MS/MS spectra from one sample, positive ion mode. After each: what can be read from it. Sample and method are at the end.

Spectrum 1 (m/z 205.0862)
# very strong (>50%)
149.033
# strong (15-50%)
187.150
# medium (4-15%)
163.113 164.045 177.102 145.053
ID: Ion formula probably C12H13O3+. A better scan would help confirm this. Some main peaks are unassigned, so the spectrum may be mixed. tR 1263 s.

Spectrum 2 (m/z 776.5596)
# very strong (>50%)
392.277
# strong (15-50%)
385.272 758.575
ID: Ion formula probably C45H79NO7P+. tR 1281 s.

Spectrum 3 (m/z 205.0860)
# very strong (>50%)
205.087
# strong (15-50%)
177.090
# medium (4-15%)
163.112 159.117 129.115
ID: Ion formula probably C12H13O3+. A better scan would help confirm this. tR 1300 s.

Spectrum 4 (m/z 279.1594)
# very strong (>50%)
149.024 [C8H5O3+ loss of C8H18O]
ID: C16H23O4+; most likely C16H22O4 as [M+H]+. No structure assigned. Likely class: Benzene and substituted derivatives. Estimated probability 0.78. tR 1296 s.
Chance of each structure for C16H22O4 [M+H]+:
  Dibutyl phthalate, CCCCOC(=O)c1ccccc1C(=O)OCCCC: 30%
  Diisobutyl phthalate, CC(C)COC(=O)c1ccccc1C(=O)OCC(C)C: 6%
  Octyl hydrogen phthalate, CCCCCCCCOC(=O)c1ccccc1C(=O)O: 6%
  something else: 58%

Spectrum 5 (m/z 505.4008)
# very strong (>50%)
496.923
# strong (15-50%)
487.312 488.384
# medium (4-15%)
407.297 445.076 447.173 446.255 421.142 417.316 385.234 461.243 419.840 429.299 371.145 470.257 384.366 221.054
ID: Ion formula probably C30H53N2O4+. A better scan would help confirm this. Some main peaks are unassigned, so the spectrum may be mixed. tR 1264 s.

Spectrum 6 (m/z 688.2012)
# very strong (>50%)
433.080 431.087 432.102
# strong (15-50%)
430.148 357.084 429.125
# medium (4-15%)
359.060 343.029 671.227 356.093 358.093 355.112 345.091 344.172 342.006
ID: Formula candidates: C34H35NNaO13+ (96% of fragment height). tR 1299 s.

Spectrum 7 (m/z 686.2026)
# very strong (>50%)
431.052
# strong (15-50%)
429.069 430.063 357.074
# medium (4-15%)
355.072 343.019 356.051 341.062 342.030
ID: Reads as siloxane background ion. A better scan would help confirm this. Estimated probability 0.93. tR 1296 s.

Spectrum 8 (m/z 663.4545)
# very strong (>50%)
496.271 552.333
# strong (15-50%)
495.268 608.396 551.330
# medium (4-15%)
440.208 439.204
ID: Tentatively Tris(2,4-di-tert-butylphenyl)phosphate, CC(C)(C)c1ccc(OP(=O)(Oc2ccc(C(C)(C)C)cc2C(C)(C)C)Oc2ccc(C(C)(C)C)cc2C(C)(C)C)c(C(C)(C)C)c1 (C42H63O4P, [M+H]+). tR 1265 s.

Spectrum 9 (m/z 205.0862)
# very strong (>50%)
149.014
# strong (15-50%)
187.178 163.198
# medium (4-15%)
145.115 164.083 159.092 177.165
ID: Ion formula probably C12H13O3+. A better scan would help confirm this. Some main peaks are unassigned, so the spectrum may be mixed. tR 1289 s.

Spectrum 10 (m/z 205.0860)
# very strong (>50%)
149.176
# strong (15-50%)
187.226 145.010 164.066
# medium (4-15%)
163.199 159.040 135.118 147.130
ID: Composition C12H13O3+; not identified further. A better scan would help confirm this. Some main peaks are unassigned, so the spectrum may be mixed. tR 1300 s.

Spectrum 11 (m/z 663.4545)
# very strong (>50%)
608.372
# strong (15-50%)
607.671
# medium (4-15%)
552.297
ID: Composition C42H64O4P+; not identified further. A better scan would help confirm this. Some main peaks are unassigned, so the spectrum may be mixed. tR 1265 s.

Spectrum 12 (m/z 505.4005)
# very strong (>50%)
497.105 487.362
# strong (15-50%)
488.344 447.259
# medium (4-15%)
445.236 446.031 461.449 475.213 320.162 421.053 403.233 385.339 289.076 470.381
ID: Ion formula probably C30H53N2O4+. A better scan would help confirm this. tR 1275 s.

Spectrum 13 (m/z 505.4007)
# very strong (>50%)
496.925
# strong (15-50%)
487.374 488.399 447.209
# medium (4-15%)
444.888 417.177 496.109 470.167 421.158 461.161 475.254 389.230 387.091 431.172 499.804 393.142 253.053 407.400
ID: Ion formula probably C30H53N2O4+. A better scan would help confirm this. tR 1296 s.

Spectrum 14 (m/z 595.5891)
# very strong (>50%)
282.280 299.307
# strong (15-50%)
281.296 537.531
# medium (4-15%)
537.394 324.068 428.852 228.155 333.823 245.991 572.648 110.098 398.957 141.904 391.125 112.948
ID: Formula candidates: C36H75N4O2+ (49% of fragment height). tR 1278 s.

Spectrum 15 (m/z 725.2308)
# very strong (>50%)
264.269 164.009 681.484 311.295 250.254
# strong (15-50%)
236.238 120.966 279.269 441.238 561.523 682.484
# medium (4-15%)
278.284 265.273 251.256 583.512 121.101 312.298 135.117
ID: Ion formula probably C33H41O18+. A better scan would help confirm this. Some main peaks are unassigned, so the spectrum may be mixed. tR 1299 s.

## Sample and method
Acquired on: LTQ Velos ETD
Preparation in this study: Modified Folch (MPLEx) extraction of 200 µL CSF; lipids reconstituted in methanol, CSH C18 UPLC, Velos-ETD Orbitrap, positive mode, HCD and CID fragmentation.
Run type: pooled QC
Method: lipidomics LC-MS/MS positive mode
Project: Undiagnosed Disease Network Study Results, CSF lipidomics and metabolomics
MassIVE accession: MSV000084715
